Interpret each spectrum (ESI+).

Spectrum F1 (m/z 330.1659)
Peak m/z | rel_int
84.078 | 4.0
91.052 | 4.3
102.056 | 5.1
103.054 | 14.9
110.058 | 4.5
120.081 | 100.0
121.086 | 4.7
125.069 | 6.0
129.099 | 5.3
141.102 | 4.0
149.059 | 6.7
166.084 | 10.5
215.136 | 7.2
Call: Best ion formula, uncertain: C14H24N3O6+. Eluted at 37 s.
Peak assignments: 103.054 C8H7+; 110.058 C6H8NO+; 120.081 C8H10N+; 149.059 C9H9O2+

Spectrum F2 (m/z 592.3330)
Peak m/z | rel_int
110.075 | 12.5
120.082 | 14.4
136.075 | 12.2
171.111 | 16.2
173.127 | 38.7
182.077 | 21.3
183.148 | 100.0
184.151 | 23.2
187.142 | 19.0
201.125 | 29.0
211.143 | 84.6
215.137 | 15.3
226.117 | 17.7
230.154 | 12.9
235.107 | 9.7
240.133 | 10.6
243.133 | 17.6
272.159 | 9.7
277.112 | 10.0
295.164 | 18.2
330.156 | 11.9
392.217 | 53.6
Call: Tentatively CC(C)CC(N)C(=O)NC(Cc1ccc(O)cc1)C(=O)N1CCCC1C(=O)NC(CC(C)C)C(=O)NC(CO)C(=O)O or a related isomer (C29H45N5O8, [M+H]+). Likely class: Polypeptides. Eluted at 209 s.
Peak assignments: 136.075 C8H10NO+; 171.111 C8H15N2O2+; 173.127 C8H17N2O2+; 183.148 C10H19N2O+; 201.125 C12H15N3+•; 211.143 C11H19N2O2+; 215.137 C10H19N2O3+; 226.117 C10H16N3O3+; 235.107 C12H15N2O3+; 240.133 C11H18N3O3+; 243.133 C11H19N2O4+; 272.159 C12H22N3O4+; 277.112 C9H17N4O6+; 295.164 C15H23N2O4+; 392.217 C20H30N3O5+

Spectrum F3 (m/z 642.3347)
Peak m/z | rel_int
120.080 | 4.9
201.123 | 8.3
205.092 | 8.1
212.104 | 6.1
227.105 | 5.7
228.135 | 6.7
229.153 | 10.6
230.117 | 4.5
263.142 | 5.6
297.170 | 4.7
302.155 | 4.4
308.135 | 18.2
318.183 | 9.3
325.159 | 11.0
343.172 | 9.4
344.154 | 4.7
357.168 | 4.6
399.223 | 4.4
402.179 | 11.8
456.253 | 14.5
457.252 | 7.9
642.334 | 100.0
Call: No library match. No formula scored well. Low-mass fragments fit 120.080 C8H10N+. Possible markers: 120.080 (phenylalanine immonium). Eluted at 229 s.

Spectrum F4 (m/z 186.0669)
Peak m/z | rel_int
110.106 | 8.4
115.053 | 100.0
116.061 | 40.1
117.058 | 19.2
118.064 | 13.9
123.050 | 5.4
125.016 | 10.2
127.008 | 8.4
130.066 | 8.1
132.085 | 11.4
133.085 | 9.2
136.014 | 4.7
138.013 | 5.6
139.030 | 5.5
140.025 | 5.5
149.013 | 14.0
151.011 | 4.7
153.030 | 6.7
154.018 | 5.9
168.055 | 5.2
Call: Ion C9H13ClNO+, likely [M+H]+ of C9H12ClNO; structure open. Much of the strong signal is not assigned to this ion. Eluted at 238 s.

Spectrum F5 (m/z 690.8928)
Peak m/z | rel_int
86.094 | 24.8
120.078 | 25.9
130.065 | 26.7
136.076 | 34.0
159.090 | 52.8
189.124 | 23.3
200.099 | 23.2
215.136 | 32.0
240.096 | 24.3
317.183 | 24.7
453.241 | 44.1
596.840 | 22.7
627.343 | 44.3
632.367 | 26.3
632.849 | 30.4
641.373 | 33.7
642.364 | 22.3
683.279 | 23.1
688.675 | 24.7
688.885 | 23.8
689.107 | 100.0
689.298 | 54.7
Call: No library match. No formula scored well. Low-mass fragments fit 136.076 C8H10NO+, 130.065 C9H8N+. Possible markers: 136.076 (tyrosine immonium), 130.065 (indole methylene). Eluted at 243 s.

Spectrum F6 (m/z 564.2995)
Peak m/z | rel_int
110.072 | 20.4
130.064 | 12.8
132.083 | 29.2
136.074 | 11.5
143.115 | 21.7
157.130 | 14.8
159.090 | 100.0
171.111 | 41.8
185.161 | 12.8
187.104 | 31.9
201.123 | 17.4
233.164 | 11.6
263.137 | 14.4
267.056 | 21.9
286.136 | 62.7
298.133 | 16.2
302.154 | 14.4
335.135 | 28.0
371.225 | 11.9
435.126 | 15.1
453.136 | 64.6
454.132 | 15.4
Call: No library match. No formula scored well. Low-mass fragments fit 159.090 C10H11N2+, 130.064 C9H8N+. Possible markers: 159.090 (tryptophan immonium). Eluted at 253 s.

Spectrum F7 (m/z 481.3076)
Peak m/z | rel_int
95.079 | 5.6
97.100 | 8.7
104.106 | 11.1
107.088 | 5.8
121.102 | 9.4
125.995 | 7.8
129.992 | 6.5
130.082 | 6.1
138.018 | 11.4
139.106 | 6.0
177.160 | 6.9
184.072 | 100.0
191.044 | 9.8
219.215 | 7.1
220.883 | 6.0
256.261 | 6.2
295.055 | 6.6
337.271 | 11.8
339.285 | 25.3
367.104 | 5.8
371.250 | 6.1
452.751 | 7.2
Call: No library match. No formula scored well. Low-mass fragments fit 104.106 C5H14NO+, 97.100 C7H13+. Eluted at 380 s.

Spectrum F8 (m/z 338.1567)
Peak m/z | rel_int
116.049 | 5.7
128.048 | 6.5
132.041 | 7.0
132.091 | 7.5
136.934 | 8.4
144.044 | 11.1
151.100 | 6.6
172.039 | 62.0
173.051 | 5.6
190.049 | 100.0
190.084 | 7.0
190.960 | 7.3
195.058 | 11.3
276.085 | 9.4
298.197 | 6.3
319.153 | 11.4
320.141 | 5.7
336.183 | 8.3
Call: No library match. No formula scored well. Low-mass fragments fit 128.048 C9H6N+, 116.049 C8H6N+. Eluted at 411 s.

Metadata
Organism or sample type: Homo sapiens
Mass spectrometer: maXis
Preparation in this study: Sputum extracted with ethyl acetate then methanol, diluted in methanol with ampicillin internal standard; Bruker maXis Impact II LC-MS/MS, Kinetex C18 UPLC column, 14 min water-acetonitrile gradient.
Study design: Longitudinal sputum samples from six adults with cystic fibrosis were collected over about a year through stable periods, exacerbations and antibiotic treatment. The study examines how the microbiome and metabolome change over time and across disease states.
Extract: ethyl acetate and methanol
Material: sputum
Method: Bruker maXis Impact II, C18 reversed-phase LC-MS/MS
Clinical group: cystic fibrosis
Dataset: Longitudinal CF Sputum Samples
